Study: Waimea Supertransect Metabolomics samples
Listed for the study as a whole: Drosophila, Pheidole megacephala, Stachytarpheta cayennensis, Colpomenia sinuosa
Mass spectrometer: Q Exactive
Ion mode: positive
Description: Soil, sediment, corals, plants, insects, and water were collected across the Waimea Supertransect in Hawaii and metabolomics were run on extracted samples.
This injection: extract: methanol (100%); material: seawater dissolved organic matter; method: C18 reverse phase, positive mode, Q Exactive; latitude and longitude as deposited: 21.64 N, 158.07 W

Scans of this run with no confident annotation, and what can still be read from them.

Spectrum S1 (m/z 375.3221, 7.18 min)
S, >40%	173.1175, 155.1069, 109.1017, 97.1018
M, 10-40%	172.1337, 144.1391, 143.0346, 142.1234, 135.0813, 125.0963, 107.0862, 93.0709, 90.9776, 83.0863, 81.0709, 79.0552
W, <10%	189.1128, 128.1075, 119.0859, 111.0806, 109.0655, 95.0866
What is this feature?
Ranked ion formulas (unconfirmed): C20H43N2O4+ 0.59. Under C20H43N2O4+: peaks explained: 173.1175 C9H17O3+, 109.1017 C8H13+, 97.1018 C7H13+.

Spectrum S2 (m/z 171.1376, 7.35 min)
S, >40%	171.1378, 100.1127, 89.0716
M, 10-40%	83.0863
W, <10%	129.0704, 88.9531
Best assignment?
C10H19O2+; most likely C10H18O2 as [M+H]+. No structure assigned.

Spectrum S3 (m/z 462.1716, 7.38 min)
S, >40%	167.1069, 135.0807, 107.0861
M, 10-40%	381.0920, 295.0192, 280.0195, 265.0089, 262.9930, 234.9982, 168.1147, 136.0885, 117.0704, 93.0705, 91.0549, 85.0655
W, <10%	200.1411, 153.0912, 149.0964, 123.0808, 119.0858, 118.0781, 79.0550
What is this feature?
Fragments with one fitting formula: 117.0704 C9H9+, 107.0861 C8H11+, 93.0705 C7H9+.

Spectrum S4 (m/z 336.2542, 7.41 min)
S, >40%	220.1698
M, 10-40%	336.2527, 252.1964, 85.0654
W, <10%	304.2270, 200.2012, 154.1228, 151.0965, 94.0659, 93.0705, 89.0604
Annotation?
Fragments: 252.1964 C15H26NO2+, 220.1698 C14H22NO+, 154.1228 C9H16NO+, 85.0654 C5H9O+. Best ion formula, uncertain: C20H34NO3+. (p = 0.87)

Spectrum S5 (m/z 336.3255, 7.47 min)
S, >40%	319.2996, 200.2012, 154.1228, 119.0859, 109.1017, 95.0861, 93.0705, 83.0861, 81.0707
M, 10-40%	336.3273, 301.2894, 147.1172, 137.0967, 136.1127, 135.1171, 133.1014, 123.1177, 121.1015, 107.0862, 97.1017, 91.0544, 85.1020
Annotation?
Assigned ions: 154.1228 C9H16NO+, 95.0861 C7H11+, 93.0705 C7H9+, 81.0707 C6H9+. A weak lead: FA 22:2 amide, C22H41NO, [M+H]+. (p = 0.70)

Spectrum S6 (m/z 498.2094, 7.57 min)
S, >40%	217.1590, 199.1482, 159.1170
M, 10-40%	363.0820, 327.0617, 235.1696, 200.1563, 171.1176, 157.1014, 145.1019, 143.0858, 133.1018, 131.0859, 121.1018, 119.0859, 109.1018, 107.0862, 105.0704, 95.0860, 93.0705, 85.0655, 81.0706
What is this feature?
Ranked ion formulas (unconfirmed): C20H37NO11P+ 0.20. Fragments with one fitting formula: 159.1170 C12H15+, 157.1014 C12H13+, 107.0862 C8H11+.

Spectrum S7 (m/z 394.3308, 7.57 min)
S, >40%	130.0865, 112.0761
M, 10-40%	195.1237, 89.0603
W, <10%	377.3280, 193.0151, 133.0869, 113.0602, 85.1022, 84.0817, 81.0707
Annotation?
Peaks explained: 130.0865 C6H12NO2+, 112.0761 C6H10NO+, 84.0817 C5H10N+. C24H44NO3+; most likely C24H43NO3 as [M+H]+. No structure assigned. (p = 0.85)

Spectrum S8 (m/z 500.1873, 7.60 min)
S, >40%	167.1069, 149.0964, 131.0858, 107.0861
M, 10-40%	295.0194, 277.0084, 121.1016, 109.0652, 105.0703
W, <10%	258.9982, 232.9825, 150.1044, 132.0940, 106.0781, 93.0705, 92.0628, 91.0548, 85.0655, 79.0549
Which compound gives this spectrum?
Ranked ion formulas (unconfirmed): C21H30N3O11+ 0.38. Fragments with one fitting formula: 131.0858 C10H11+, 121.1016 C9H13+, 107.0861 C8H11+.

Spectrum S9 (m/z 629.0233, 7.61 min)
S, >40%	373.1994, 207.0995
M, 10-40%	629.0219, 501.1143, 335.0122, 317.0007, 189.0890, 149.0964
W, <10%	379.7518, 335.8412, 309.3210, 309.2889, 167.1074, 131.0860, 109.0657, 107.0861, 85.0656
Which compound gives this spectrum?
Fragments with one fitting formula: 131.0860 C10H11+, 107.0861 C8H11+, 85.0656 C5H9O+.

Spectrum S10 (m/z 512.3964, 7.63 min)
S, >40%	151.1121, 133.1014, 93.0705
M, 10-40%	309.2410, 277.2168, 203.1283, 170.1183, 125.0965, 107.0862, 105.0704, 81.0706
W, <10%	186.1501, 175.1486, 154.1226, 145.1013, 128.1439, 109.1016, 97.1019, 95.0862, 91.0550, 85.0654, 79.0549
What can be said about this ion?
Ranked ion formulas (unconfirmed): C29H54NO6+ 0.64. Under C29H54NO6+: fragments: 151.1121 C10H15O+, 133.1014 C10H13+, 93.0705 C7H9+.

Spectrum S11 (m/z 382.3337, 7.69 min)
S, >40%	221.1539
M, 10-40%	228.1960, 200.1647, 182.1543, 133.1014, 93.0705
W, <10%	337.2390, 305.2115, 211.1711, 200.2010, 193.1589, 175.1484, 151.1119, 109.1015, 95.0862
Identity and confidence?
Fragments with one fitting formula: 133.1014 C10H13+, 93.0705 C7H9+.

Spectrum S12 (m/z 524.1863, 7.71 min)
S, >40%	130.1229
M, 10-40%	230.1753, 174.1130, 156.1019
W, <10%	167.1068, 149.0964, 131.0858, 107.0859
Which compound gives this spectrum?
Ranked ion formulas (unconfirmed): C35H26NO4+ 0.50. Under C35H26NO4+: assigned ions: 149.0964 C10H13O+, 107.0859 C8H11+.

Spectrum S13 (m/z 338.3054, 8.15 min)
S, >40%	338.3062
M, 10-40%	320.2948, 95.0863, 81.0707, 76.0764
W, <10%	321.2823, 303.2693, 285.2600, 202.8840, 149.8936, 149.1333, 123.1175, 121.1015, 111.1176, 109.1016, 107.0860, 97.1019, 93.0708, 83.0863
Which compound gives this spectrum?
Fragment formulas: 95.0863 C7H11+, 81.0707 C6H9+. Composition C21H40NO2+; not identified further. (p = 1.00)

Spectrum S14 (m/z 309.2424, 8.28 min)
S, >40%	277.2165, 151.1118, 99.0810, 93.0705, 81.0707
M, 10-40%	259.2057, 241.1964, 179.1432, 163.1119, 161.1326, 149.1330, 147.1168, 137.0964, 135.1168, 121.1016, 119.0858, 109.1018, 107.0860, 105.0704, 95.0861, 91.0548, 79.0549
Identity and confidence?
Peaks explained: 277.2165 C18H29O2+, 151.1118 C10H15O+, 99.0810 C6H11O+. Likely the lipid FA 18:3;O methyl ester (C19H32O3, [M+H]+). (p = 0.73)

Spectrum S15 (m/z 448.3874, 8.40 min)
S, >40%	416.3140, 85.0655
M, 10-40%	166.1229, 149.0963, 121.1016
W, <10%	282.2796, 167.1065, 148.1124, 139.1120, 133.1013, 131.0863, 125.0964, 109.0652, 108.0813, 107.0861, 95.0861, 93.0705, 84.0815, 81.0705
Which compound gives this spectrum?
Fragments with one fitting formula: 121.1016 C9H13+, 93.0705 C7H9+, 85.0655 C5H9O+.

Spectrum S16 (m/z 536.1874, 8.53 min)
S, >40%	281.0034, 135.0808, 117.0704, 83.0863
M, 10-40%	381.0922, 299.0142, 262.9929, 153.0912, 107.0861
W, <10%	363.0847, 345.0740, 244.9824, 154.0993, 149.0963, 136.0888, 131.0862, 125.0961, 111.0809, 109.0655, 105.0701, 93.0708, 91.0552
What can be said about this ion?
Ranked ion formulas (unconfirmed): C20H36NNaO12P+ 0.10. Fragments with one fitting formula: 135.0808 C9H11O+, 117.0704 C9H9+, 83.0863 C6H11+.

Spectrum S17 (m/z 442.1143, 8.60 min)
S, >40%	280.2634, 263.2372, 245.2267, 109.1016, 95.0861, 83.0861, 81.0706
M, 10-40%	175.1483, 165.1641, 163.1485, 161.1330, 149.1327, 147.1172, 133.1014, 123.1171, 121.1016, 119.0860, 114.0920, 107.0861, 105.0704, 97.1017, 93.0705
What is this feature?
Fragments with one fitting formula: 109.1016 C8H13+, 95.0861 C7H11+, 81.0706 C6H9+.

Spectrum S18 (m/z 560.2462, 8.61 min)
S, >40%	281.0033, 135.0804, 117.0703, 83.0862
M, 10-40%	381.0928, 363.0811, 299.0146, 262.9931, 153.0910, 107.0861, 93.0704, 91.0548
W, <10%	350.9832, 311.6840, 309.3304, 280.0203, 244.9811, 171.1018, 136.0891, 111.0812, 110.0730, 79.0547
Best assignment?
Fragments with one fitting formula: 117.0703 C9H9+, 107.0861 C8H11+, 83.0862 C6H11+.

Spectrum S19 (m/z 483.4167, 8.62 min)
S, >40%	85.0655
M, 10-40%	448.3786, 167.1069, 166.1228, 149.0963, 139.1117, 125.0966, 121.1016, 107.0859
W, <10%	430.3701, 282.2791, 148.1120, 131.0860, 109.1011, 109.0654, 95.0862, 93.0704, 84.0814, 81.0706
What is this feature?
Fragments: 167.1069 C10H15O2+, 149.0963 C10H13O+, 85.0655 C5H9O+. C28H55N2O4+; most likely C28H51NO4 as [M+NH4]+. No structure assigned. (p = 0.78)

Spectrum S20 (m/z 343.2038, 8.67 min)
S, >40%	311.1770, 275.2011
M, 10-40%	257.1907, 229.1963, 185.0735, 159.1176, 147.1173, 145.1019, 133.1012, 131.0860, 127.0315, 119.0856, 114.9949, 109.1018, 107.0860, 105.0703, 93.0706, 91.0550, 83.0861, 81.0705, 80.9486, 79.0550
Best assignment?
Fragments with one fitting formula: 147.1173 C11H15+, 105.0703 C8H9+, 93.0706 C7H9+.

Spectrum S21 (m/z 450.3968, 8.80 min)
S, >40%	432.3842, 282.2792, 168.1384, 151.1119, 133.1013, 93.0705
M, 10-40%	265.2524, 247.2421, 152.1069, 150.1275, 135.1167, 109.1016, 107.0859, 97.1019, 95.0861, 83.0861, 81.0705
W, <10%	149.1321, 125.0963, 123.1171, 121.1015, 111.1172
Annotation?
Best ion formula, uncertain: C28H52NO3+. A better scan would help confirm this. (p = 0.74)

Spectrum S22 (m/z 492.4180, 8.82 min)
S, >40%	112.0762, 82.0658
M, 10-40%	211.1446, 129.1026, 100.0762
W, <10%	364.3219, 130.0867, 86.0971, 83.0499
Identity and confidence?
Ranked ion formulas (unconfirmed): C29H54N3O3+ 0.17. Fragments with one fitting formula: 112.0762 C6H10NO+, 100.0762 C5H10NO+, 82.0658 C5H8N+.
